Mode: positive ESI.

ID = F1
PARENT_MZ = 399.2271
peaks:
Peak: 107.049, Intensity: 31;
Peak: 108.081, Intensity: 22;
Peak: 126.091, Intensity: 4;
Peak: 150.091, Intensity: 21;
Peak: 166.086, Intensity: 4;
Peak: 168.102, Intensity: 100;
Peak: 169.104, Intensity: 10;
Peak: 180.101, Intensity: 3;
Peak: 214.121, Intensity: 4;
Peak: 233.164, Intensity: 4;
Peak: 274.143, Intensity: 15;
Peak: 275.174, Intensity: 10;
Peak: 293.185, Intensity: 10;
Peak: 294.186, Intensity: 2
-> Ion C23H31N2O4+, likely [M+H]+ of C23H30N2O4; structure open. Eluted at 366 s.
Peaks: 107.049 C7H7O+ | 108.081 C7H10N+ | 126.091 C7H12NO+ | 150.091 C9H12NO+ | 166.086 C9H12NO2+ | 168.102 C9H14NO2+ | 214.121 C14H16NO+ | 274.143 C16H20NO3+ | 275.174 C16H23N2O2+ | 293.185 C16H25N2O3+

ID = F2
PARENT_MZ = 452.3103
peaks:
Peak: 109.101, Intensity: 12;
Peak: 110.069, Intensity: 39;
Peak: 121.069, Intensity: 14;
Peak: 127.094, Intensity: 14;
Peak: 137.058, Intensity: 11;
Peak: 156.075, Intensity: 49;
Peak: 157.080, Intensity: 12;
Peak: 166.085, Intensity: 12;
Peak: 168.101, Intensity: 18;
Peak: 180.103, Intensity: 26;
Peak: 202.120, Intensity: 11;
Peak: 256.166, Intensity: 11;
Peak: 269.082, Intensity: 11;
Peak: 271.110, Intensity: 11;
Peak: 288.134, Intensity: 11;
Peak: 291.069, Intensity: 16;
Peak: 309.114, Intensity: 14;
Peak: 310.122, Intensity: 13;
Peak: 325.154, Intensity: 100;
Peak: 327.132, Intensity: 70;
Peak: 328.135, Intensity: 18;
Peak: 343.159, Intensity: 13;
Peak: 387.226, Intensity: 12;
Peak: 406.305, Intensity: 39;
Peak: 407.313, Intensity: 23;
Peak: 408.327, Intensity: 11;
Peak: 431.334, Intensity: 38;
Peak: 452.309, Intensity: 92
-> Best ion formula, uncertain: C24H42N3O5+. A better scan would help confirm this. Eluted at 339 s.

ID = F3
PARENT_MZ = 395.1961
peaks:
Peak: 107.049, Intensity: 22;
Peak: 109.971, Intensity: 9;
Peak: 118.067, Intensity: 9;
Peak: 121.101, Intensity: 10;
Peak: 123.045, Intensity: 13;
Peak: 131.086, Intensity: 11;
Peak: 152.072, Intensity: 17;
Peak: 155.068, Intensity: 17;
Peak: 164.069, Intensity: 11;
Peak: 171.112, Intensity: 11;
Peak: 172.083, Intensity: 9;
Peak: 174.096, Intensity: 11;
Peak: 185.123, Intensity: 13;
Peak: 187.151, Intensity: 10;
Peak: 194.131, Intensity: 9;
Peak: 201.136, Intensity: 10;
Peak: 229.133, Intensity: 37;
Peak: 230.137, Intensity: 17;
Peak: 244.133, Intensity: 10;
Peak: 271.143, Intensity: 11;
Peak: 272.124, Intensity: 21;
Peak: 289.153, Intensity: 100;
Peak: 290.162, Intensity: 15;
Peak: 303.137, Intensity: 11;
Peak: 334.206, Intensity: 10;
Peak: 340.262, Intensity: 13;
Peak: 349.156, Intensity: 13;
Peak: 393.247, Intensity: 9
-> Ion C23H27N2O4+, likely [M+H]+ of C23H26N2O4; structure open. A better scan would help confirm this. Eluted at 406 s.
Peaks: 107.049 C7H7O+ | 121.101 C9H13+ | 123.045 C7H7O2+ | 131.086 C10H11+ | 152.072 C8H10NO2+ | 155.068 C8H11O3+ | 164.069 C9H10NO2+ | 171.112 C8H15N2O2+ | 229.133 C14H17N2O+ | 244.133 C15H18NO2+ | 271.143 C16H19N2O2+ | 289.153 C16H21N2O3+ | 349.156 C21H21N2O3+

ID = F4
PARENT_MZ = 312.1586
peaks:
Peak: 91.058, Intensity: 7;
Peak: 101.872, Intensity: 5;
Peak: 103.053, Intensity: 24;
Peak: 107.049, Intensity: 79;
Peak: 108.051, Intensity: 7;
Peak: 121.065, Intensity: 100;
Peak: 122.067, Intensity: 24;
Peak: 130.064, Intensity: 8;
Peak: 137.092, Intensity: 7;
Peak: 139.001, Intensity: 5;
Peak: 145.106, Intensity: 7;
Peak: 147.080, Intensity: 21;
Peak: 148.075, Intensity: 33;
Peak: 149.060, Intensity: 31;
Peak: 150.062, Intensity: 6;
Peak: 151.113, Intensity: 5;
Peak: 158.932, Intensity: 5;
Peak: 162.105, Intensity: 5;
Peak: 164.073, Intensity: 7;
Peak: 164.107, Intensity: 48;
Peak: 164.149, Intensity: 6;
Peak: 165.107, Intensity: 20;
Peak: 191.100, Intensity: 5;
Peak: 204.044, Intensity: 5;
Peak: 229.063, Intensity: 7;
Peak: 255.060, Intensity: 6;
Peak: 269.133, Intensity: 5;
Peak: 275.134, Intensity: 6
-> Ion C19H22NO3+, likely [M+H]+ of C19H21NO3; structure open. A better scan would help confirm this. Eluted at 379 s.
Peaks: 103.053 C8H7+ | 107.049 C7H7O+ | 121.065 C8H9O+ | 130.064 C9H8N+ | 147.080 C10H11O+ | 148.075 C9H10NO+ | 149.060 C9H9O2+ | 151.113 C10H15O+ | 164.107 C10H14NO+

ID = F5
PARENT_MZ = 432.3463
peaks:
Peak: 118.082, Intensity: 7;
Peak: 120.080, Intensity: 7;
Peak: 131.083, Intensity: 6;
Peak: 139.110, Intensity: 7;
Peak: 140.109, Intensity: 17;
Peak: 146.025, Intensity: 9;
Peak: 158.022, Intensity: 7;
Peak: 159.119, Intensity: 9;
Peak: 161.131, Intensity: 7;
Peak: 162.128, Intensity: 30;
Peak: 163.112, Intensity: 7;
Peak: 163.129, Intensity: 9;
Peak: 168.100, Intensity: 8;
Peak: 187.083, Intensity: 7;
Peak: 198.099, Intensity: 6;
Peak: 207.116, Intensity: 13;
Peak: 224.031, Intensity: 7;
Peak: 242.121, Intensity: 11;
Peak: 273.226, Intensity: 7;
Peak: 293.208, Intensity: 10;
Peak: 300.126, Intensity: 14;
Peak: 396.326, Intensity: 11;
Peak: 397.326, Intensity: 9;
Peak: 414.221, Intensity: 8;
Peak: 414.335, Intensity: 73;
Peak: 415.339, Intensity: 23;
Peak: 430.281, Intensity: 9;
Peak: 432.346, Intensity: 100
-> Best ion formula, uncertain: C27H46NO3+. Eluted at 362 s.
Peaks: 120.080 C8H10N+ | 139.110 C9H15O+ | 140.109 C8H14NO+ | 161.131 C12H17+ | 162.128 C11H16N+ | 163.112 C11H15O+ | 168.100 C9H14NO2+ | 207.116 C16H15+ | 293.208 C18H29O3+ | 396.326 C27H42NO+ | 414.335 C27H44NO2+ | 432.346 C27H46NO3+ (precursor)

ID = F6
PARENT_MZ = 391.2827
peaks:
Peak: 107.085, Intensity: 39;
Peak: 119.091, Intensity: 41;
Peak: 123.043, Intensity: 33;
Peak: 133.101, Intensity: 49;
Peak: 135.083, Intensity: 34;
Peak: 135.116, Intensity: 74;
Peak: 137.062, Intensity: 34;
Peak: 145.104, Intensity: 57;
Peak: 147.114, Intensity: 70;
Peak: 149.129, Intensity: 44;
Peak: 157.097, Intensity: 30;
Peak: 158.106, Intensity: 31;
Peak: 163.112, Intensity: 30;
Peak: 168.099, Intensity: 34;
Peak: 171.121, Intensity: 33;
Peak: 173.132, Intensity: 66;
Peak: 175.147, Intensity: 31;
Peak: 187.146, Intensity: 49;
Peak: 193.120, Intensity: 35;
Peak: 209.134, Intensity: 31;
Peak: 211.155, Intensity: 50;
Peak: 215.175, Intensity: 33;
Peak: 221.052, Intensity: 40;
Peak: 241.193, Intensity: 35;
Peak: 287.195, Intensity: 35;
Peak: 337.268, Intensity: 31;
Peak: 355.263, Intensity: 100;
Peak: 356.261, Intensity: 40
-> Best ion formula, uncertain: C24H39O4+. Some main peaks are unassigned, so the spectrum may be mixed. Eluted at 350 s.

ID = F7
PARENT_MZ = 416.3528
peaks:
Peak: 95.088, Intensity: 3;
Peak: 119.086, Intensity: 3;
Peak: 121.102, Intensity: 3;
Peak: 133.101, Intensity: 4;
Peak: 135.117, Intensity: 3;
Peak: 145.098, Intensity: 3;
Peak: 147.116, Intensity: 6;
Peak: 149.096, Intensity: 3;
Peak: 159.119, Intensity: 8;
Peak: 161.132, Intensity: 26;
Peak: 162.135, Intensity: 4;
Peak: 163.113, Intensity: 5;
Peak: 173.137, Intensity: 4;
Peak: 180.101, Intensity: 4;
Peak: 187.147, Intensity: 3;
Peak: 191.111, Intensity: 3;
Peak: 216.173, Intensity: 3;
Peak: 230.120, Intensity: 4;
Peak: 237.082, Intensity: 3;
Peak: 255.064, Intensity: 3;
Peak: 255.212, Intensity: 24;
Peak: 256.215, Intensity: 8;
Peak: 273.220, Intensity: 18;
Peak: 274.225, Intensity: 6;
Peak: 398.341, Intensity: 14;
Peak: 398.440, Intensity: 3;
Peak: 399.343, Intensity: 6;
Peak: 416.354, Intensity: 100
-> [M+H]+ of C27H45NO2; probably Tomatidine, CC1CCC2(NC1)OC1CC3C4CCC5CC(O)CCC5(C)C4CCC3(C)C1C2C or a near isomer. Likely class: Steroids and steroid derivatives. Eluted at 404 s.
Peaks: 119.086 C9H11+ | 121.102 C9H13+ | 133.101 C10H13+ | 135.117 C10H15+ | 147.116 C11H15+ | 149.096 C10H13O+ | 161.132 C12H17+ | 163.113 C11H15O+ | 180.101 C10H14NO2+ | 187.147 C14H19+ | 216.173 C15H22N+ | 255.212 C19H27+ | 273.220 C19H29O+ | 398.341 C27H44NO+ | 416.354 C27H46NO2+ (precursor)
Chance of each structure for C27H45NO2 [M+H]+: Tomatidine, CC1CCC2(NC1)OC1CC3C4CCC5CC(O)CCC5(C)C4CCC3(C)C1C2C 0.50 | COC1CCC2C(CCC3C2CCC2(C)C3CC3OC4(CCC(C)CN4)C(C)C32)C1 0.08 | CC1=C(CCC(C)CN)OC2CC3C4CCC5CC(O)CCC5(C)C4CCC3(C)C12 0.05 | CC1CCC2(NC1)OC1CC3C4CCC5CCCCC5(C)C4CCC3(C)C1(O)C2C (in silico) 0.03 | something else 0.34

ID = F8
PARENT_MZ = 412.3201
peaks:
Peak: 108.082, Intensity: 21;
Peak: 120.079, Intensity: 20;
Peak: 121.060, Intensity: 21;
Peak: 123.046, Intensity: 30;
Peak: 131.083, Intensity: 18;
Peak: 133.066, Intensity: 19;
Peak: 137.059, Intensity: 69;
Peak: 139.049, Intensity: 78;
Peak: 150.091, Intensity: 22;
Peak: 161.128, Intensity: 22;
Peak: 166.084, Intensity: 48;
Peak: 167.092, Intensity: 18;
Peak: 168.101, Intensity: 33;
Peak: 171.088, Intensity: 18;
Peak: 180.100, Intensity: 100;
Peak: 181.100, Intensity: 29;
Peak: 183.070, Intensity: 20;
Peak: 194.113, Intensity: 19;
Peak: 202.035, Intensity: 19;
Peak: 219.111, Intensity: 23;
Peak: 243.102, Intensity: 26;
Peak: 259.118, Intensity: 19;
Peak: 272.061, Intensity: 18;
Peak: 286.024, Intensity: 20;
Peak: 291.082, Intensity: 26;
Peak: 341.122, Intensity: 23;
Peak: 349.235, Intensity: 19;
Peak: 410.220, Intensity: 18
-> Best ion formula, uncertain: C27H42NO2+. A better scan would help confirm this. Some main peaks are unassigned, so the spectrum may be mixed. Eluted at 352 s.

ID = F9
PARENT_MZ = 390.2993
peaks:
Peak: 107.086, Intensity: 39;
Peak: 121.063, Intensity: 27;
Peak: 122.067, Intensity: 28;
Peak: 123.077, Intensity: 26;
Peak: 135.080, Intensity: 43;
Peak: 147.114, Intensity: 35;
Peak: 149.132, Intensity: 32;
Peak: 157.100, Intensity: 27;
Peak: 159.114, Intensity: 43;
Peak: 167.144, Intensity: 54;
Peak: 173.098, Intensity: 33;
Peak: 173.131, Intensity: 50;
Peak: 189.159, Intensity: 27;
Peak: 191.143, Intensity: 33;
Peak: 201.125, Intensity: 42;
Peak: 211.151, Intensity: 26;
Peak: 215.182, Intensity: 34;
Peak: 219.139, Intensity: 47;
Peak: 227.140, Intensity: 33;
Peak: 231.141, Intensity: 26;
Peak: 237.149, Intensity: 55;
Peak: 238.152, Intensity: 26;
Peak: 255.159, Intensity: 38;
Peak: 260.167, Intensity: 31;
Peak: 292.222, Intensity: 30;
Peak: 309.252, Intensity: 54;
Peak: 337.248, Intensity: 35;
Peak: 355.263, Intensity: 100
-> Best ion formula, uncertain: C24H40NO3+. Eluted at 358 s.
Peaks: 107.086 C8H11+ | 121.063 C8H9O+ | 135.080 C9H11O+ | 149.132 C11H17+ | 157.100 C12H13+ | 167.144 C11H19O+ | 173.131 C13H17+ | 191.143 C13H19O+ | 201.125 C14H17O+ | 215.182 C16H23+ | 219.139 C14H19O2+ | 237.149 C14H21O3+ | 260.167 C16H22NO2+ | 337.248 C24H33O+ | 355.263 C24H35O2+

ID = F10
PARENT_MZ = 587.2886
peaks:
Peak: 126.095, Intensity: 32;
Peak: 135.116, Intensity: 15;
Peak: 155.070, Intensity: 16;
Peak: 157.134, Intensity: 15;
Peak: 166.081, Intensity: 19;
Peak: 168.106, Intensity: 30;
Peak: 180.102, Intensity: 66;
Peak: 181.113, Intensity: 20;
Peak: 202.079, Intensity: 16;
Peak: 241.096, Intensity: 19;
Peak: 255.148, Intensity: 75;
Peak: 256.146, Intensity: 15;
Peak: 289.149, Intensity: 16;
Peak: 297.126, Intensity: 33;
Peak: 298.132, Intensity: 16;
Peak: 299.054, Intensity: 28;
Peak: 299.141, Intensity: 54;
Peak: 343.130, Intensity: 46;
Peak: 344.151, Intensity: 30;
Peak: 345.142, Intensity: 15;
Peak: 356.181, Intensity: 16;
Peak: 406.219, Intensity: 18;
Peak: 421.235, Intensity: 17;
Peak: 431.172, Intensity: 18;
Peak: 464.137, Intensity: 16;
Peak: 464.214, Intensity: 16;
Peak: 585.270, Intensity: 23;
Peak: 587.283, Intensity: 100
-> Best ion formula, uncertain: C33H39N4O6+. A better scan would help confirm this. Eluted at 411 s.
Peaks: 135.116 C10H15+ | 155.070 C8H11O3+ | 157.134 C8H17N2O+ | 166.081 C4H12N3O4+ | 180.102 C10H14NO2+ | 241.096 C14H13N2O2+ | 255.148 C16H19N2O+ | 256.146 C15H18N3O+ | 289.149 C11H21N4O5+ | 344.151 C19H22NO5+ | 345.142 C18H21N2O5+ | 431.172 C24H23N4O4+ | 464.214 C26H30N3O5+ | 587.283 C33H39N4O6+ (precursor)
Chance of each structure for C33H38N4O6 [M+H]+: CC=C1C(=Cc2[nH]c(C=c3[nH]c(=CC4=NC(=O)C(CC)=C4C)c(C)c3CCC(=O)O)c(CCC(=O)O)c2C)N=C(O)C1C 0.09 | CCC1=C(C)C(C=c2[nH]c(=Cc3[nH]c(C=C4NC(=O)C(C)=C4CC)c(C)c3CCC(=O)O)c(CCC(=O)O)c2C)=NC1=O 0.07 | something else 0.84

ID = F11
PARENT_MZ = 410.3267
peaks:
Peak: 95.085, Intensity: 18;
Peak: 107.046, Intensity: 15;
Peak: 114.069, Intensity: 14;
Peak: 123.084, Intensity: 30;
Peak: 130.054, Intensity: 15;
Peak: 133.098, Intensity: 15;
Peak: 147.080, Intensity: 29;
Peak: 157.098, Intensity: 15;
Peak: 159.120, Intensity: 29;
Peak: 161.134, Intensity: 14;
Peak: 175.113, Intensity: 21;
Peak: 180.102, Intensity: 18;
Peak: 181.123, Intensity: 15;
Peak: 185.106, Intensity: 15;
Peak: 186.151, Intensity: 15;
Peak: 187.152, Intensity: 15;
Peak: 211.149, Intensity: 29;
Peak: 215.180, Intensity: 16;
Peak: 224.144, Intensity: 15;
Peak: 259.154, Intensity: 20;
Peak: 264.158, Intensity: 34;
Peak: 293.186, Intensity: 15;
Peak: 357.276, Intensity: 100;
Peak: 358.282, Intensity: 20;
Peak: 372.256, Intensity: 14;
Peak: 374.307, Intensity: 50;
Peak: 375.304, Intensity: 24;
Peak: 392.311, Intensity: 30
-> Best ion formula, uncertain: C24H44NO4+. Eluted at 388 s.
Peaks: 95.085 C7H11+ | 147.080 C10H11O+ | 161.134 C12H17+ | 175.113 C12H15O+ | 180.102 C10H14NO2+ | 181.123 C11H17O2+ | 186.151 C10H20NO2+ | 211.149 C16H19+ | 215.180 C16H23+ | 224.144 C16H18N+ | 357.276 C24H37O2+ | 374.307 C24H40NO2+ | 392.311 C24H42NO3+
Chance of each structure for C24H40O4 [M+NH4]+: Hyodeoxycholic acid, CC(CCC(=O)O)C1CCC2C3CC(O)C4CC(O)CCC4(C)C3CCC12C 0.07 | COC(=O)CC(C)C1CCC2C3C(O)CC4CC(O)CCC4(C)C3CCC12C 0.04 | something else 0.89

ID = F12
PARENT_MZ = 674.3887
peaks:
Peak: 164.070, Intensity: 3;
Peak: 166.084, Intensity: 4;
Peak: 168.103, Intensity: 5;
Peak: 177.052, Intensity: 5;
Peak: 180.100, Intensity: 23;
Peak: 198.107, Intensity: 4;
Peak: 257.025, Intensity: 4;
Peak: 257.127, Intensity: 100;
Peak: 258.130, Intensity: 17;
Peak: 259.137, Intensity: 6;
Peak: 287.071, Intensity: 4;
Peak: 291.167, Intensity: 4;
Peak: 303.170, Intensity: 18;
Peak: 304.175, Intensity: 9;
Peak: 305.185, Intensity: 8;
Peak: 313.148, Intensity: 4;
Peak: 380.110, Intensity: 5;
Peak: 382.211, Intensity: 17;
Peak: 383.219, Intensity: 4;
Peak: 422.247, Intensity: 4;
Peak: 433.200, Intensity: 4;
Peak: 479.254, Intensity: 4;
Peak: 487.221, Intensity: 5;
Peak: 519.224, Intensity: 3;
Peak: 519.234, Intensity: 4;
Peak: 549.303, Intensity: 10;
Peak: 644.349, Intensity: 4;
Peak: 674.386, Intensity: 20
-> Best ion formula, uncertain: C38H52N5O6+. Eluted at 371 s.
Peaks: 168.103 C9H14NO2+ | 177.052 C5H9N2O5+ | 259.137 C10H19N4O4+ | 291.167 C11H23N4O5+ | 380.110 C21H18NO6+ | 487.221 C29H31N2O5+ | 644.349 C36H46N5O6+ | 674.386 C38H52N5O6+ (precursor)

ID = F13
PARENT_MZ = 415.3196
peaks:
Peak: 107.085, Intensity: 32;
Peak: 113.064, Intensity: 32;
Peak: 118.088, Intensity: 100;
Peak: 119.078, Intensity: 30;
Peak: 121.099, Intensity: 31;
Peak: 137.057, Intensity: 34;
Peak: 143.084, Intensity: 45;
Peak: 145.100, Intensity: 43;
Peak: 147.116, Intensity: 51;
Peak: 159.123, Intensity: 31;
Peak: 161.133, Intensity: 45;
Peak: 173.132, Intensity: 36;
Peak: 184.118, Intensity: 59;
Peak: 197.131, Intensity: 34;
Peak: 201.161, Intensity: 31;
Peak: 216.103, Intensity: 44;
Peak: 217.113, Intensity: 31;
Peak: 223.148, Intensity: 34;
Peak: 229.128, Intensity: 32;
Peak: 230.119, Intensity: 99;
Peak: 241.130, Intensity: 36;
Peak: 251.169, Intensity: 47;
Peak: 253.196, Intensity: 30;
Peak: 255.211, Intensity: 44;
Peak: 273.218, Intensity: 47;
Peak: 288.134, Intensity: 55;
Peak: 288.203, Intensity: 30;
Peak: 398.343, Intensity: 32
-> Best ion formula, uncertain: C27H43O3+. Some main peaks are unassigned, so the spectrum may be mixed. Eluted at 410 s.

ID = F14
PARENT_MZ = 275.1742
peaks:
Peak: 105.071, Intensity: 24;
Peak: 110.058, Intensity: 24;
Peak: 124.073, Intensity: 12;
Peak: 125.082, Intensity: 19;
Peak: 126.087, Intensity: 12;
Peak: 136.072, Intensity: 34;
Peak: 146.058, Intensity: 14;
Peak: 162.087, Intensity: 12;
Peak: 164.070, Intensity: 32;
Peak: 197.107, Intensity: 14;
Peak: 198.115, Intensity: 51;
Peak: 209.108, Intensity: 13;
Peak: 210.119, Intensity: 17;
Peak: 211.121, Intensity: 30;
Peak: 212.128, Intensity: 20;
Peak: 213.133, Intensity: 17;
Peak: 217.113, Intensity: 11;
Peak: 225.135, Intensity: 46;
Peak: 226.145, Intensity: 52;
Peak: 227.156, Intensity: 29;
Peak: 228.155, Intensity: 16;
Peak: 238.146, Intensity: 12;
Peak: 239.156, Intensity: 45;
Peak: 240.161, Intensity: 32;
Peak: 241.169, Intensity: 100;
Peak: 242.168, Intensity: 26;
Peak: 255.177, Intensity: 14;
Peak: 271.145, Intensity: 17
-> Probably not a sample metabolite as such: calcium adduct ion, CaC13H28N2Na+. Eluted at 363 s.

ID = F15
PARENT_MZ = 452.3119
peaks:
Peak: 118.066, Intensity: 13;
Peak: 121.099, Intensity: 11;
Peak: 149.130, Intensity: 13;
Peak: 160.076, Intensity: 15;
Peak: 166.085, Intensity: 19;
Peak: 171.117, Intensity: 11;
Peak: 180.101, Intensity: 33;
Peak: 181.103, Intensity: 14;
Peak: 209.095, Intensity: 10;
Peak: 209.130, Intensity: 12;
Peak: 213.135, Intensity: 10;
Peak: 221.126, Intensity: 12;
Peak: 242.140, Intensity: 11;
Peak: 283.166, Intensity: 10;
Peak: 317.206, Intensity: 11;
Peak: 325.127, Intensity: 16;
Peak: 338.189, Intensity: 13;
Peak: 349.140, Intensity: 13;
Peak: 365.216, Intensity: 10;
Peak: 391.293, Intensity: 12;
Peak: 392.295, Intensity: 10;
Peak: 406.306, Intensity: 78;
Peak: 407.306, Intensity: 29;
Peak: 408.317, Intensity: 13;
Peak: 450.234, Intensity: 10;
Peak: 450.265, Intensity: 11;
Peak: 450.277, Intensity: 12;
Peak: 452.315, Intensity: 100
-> Ion C24H42N3O5+, likely [M+H]+ of C24H41N3O5; structure open. A better scan would help confirm this. Eluted at 381 s.
Peaks: 118.066 C8H8N+ | 121.099 C9H13+ | 149.130 C6H17N2O2+ | 160.076 C10H10NO+ | 166.085 C9H12NO2+ | 171.117 C13H15+ | 180.101 C10H14NO2+ | 209.095 C15H13O+ | 242.140 C12H20NO4+ | 283.166 C14H23N2O4+ | 317.206 C15H29N2O5+ | 391.293 C23H39N2O3+ | 406.306 C23H40N3O3+ | 408.317 C23H42N3O3+ | 452.315 C24H42N3O5+ (precursor)
Chance of each structure for C24H41N3O5 [M+H]+: O=C(O)CCCCCCCCCCCCCCCCC(=O)NC(Cc1cnc[nH]1)C(=O)O (in silico) 0.13 | something else 0.87

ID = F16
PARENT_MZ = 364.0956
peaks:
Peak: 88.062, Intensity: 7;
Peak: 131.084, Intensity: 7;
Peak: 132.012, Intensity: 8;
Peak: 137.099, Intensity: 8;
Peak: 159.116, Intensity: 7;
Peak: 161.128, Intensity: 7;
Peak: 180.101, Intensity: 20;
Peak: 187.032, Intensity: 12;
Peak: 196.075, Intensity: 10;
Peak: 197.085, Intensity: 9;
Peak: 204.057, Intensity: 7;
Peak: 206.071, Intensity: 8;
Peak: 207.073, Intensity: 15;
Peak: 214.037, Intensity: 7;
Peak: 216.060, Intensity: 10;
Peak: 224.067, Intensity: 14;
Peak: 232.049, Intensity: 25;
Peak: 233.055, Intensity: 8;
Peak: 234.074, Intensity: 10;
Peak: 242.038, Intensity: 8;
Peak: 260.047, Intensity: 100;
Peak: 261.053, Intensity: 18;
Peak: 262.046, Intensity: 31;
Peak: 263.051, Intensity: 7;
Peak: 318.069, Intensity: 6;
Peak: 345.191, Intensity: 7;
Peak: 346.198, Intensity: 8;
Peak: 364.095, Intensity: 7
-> Ion C18H19ClNO5+, likely [M+H]+ of C18H18ClNO5; structure open. Eluted at 403 s.
Peaks: 131.084 C10H11+ | 159.116 C12H15+ | 180.101 C10H14NO2+ | 187.032 C12H8Cl+ | 204.057 C12H11ClN+ | 206.071 C12H13ClN+ | 234.074 C12H12NO4+ | 242.038 C14H9ClNO+ | 260.047 C14H11ClNO2+ | 262.046 C10H13ClNO5+ | 364.095 C18H19ClNO5+ (precursor)
Chance of each structure for C18H18ClNO5 [M+H]+: CCOC(=O)c1c(-c2ccccc2Cl)cc(C)nc1COCC(=O)O 0.39 | CCCOC(=O)OC1=C(C)NC2=C(C(=O)OC2)C1c1ccccc1Cl 0.06 | CCCOC(=O)OC1=C(C)NC2=C(C(=O)OC2)C1c1cccc(Cl)c1 0.04 | something else 0.51

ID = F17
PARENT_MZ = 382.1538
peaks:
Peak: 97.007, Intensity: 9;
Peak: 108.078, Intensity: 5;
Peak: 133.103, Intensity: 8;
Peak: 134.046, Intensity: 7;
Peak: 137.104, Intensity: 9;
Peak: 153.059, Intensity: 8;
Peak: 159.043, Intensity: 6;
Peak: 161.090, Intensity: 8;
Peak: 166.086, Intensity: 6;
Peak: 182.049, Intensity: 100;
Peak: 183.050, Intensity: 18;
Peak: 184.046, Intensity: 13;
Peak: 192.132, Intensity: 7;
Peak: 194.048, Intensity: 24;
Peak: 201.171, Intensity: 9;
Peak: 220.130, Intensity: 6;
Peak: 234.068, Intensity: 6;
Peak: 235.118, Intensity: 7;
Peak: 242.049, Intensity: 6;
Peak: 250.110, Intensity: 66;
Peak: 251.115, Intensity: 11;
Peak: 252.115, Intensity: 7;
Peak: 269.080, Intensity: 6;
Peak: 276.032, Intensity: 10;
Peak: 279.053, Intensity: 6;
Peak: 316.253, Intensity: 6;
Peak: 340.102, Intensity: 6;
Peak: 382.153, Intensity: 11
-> Likely CSc1nc(NCC=C(C)C)c2ncn(C3OC(CO)C(O)C3O)c2n1 (C16H23N5O4S, [M+H]+). Eluted at 362 s.
Peaks: 153.059 C5H13O3S+ | 159.043 C10H7O2+ | 166.086 C9H12NO2+ | 184.046 C5H6N5O3+ | 192.132 C7H18N3O3+ | 220.130 C8H18N3O4+ | 235.118 C11H15N4O2+ | 242.049 C10H12NO4S+ | 279.053 C11H11N4O3S+ | 382.153 C16H24N5O4S+ (precursor)
Chance of each structure for C16H23N5O4S [M+H]+: CSc1nc(NCC=C(C)C)c2ncn(C3OC(CO)C(O)C3O)c2n1 0.70 | something else 0.30

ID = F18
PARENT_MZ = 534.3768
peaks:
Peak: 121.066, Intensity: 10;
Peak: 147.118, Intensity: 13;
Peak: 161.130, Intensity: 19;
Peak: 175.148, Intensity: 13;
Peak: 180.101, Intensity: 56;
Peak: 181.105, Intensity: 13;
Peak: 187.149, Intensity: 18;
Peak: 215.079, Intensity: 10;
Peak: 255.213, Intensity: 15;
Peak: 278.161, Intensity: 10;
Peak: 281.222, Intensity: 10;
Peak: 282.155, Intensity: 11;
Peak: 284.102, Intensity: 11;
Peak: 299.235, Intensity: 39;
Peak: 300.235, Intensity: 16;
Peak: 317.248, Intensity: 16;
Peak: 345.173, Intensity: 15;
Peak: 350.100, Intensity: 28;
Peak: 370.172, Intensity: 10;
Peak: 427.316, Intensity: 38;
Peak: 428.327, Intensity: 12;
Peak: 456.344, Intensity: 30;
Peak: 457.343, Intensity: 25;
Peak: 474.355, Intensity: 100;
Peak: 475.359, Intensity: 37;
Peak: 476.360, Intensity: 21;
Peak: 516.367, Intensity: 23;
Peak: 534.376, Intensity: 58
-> Best ion formula, uncertain: C31H52NO6+. A better scan would help confirm this. Eluted at 371 s.
Peaks: 121.066 C8H9O+ | 147.118 C11H15+ | 175.148 C13H19+ | 180.101 C10H14NO2+ | 187.149 C14H19+ | 255.213 C19H27+ | 278.161 C12H24NO6+ | 299.235 C21H31O+ | 300.235 C20H30NO+ | 317.248 C21H33O2+ | 427.316 C28H43O3+ | 456.344 C29H46NO3+ | 474.355 C29H48NO4+ | 516.367 C31H50NO5+ | 534.376 C31H52NO6+ (precursor)

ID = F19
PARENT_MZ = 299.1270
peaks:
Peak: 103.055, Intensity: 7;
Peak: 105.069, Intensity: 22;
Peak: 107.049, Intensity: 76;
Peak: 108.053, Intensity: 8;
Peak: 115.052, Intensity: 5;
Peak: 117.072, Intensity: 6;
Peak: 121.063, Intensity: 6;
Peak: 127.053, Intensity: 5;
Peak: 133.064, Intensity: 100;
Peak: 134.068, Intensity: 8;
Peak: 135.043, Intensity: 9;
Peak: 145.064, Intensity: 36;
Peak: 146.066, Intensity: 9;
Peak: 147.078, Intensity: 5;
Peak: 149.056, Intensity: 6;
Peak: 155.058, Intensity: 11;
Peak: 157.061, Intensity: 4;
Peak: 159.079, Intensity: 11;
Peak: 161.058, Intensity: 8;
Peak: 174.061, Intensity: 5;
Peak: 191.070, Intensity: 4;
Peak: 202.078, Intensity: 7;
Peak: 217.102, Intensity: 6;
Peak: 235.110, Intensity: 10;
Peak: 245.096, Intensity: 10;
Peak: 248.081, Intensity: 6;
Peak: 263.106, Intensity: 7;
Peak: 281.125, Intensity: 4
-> Likely Enterolactone, O=C1OCC(Cc2cccc(O)c2)C1Cc1cccc(O)c1 (C18H18O4, [M+H]+). Eluted at 361 s.
Peaks: 103.055 C8H7+ | 105.069 C8H9+ | 107.049 C7H7O+ (*Cc1cccc(O)c1) | 115.052 C9H7+ | 121.063 C8H9O+ | 127.053 C10H7+ | 133.064 C9H9O+ | 135.043 C8H7O2+ | 145.064 C10H9O+ | 159.079 C11H11O+ | 161.058 C10H9O2+ | 191.070 C11H11O3+ | 217.102 C17H13+ | 235.110 C17H15O+ | 245.096 C18H13O+ | 263.106 C18H15O2+
Chance of each structure for C18H18O4 [M+H]+: Enterolactone, O=C1OCC(Cc2cccc(O)c2)C1Cc1cccc(O)c1 0.85 | something else 0.15

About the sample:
Source: Homo sapiens
MS platform: maXis
Study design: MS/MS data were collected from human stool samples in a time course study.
Method: maXis instrument, MS/MS
Material: stool
Data set: Human Stool Study from Human Stool
